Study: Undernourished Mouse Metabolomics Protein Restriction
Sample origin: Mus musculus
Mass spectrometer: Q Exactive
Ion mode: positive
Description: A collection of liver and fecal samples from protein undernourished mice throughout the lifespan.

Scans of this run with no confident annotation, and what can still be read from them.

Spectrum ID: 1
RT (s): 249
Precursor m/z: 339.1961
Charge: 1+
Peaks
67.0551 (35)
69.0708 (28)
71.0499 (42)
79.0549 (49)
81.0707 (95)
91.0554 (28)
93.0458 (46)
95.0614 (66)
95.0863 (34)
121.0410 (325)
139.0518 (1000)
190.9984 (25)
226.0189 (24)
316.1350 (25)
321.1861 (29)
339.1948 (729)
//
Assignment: Tentative composition C22H27O3+. This spectrum alone may not be enough to confirm it. Some main peaks are unassigned, so the spectrum may be mixed.

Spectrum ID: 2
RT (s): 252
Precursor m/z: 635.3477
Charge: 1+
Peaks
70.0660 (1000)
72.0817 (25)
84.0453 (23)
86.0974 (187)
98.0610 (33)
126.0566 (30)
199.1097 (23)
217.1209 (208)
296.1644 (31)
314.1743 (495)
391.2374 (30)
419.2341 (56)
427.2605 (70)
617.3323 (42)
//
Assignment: Fragments with one fitting formula: 86.0974 C5H12N+, 70.0660 C4H8N+. Possible markers: 86.0974 (leucine or isoleucine immonium), 70.0660 (proline immonium).

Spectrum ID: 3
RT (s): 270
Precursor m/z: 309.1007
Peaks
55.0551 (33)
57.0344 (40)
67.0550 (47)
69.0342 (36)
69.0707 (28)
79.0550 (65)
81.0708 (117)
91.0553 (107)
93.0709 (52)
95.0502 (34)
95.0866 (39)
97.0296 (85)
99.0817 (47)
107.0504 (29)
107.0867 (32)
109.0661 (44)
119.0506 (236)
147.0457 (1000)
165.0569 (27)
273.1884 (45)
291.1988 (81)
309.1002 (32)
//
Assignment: Fragments with one fitting formula: 93.0709 C7H9+, 91.0553 C7H7+, 81.0708 C6H9+, 79.0550 C6H7+.
